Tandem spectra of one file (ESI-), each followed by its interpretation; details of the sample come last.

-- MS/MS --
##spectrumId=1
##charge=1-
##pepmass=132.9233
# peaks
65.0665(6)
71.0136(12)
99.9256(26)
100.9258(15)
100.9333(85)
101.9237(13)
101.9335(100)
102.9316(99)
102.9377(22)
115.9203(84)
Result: Reads as inorganic or metal-containing ion. tR 11.1 min. Collision energy 35.

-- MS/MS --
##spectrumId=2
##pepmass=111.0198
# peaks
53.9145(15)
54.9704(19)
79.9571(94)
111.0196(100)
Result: Reads as inorganic or metal-containing ion. This scan alone may not settle the call. tR 11.1 min. Collision energy 35.

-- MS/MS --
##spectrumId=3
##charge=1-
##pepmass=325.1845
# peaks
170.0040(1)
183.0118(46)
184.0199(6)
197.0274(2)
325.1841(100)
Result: Fragments: 197.0274 C9H9O3S-, 183.0118 C8H7O3S-. Tentatively 4-dodecan-6-ylbenzenesulfonic acid, CCCCCCC(CCCCC)c1ccc(S(=O)(=O)O)cc1 or a related isomer (C18H30O3S, [M-H]-). Likely class: Benzene and substituted derivatives. tR 11.1 min. Collision energy 35.
Chance of each structure for C18H30O3S [M-H]-: 4-dodecan-3-ylbenzenesulfonic acid, CCCCCCCCCC(CC)c1ccc(S(=O)(=O)O)cc1, p=0.30 | 4-dodecan-2-ylbenzenesulfonic acid, CCCCCCCCCCC(C)c1ccc(S(=O)(=O)O)cc1, p=0.09 | 4-dodecan-6-ylbenzenesulfonic acid, CCCCCCC(CCCCC)c1ccc(S(=O)(=O)O)cc1, p=0.03 | 4-(4,6,8-trimethylnonan-3-yl)benzenesulfonic acid, CCC(c1ccc(S(=O)(=O)O)cc1)C(C)CC(C)CC(C)C, p=0.03 | something else, p=0.55

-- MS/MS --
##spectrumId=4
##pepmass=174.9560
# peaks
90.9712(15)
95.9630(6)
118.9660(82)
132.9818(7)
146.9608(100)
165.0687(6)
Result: Probably not a sample metabolite as such: calcium adduct ion, CaC3H3O6-. tR 11.1 min. Collision energy 35.

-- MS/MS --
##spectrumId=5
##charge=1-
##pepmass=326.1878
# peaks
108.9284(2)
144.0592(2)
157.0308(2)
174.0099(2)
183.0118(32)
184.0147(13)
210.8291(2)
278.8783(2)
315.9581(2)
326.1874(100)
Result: Tentatively 4-dodecan-6-ylbenzenesulfonic acid, CCCCCCC(CCCCC)c1ccc(S(=O)(=O)O)cc1 or a related isomer (C18H30O3S, [M-H]-). Likely class: Benzene and substituted derivatives. What was isolated is the M+1 isotope of that ion. tR 11.1 min. Collision energy 35.

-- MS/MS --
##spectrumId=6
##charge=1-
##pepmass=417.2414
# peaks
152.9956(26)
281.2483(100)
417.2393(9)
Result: Main product ions: 281.2483 C18H33O2-, 152.9956 C3H6O5P-. Tentatively CPA(18:1(9Z)/0:0), CCCCCCCCC=CCCCCCCCC(=O)OCC1COP(=O)(O)O1 or a related isomer (C21H39O6P, [M-H]-). tR 11.1 min. Collision energy 35.
Chance of each structure for C21H39O6P [M-H]-: CPA(18:1(9Z)/0:0), CCCCCCCCC=CCCCCCCCC(=O)OCC1COP(=O)(O)O1, p=0.66 | something else, p=0.34

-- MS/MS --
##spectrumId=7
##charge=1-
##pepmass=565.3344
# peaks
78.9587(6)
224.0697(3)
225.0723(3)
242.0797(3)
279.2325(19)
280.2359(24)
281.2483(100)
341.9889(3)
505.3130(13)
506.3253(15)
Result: Precursor loses C2H4O2 to 505.3130. Composition C27H51NO9P-; not identified further. Likely class: Glycerophospholipids. What was isolated is the M+1 isotope of that ion. tR 11.1 min. Collision energy 35.

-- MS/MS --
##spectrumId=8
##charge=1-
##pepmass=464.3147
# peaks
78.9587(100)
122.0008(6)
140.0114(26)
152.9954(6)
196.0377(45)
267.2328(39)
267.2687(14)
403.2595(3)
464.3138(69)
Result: Main product ions: 267.2328 C17H31O2-, 196.0377 C5H11NO5P-, 140.0114 C2H7NO4P-, 78.9587 O3P-. Ion C23H47NO6P-, likely [M-H]- of C23H48NO6P; structure open. Likely class: Glycerophospholipids. tR 11.1 min. Collision energy 35.

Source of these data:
Source: Homo sapiens
MS platform: Thermo Fusion Tribrid Orbitrap
Treatment: before FMT-AID
Clinical group: ulcerative colitis
Material: colon biopsy
Sample: sample source: Biopsy; chromatography: Reversed phase; ACQUITY UPLC CSH C18 (100 x 1 mm, 1.7 um); factor: Pre-FMT
Project: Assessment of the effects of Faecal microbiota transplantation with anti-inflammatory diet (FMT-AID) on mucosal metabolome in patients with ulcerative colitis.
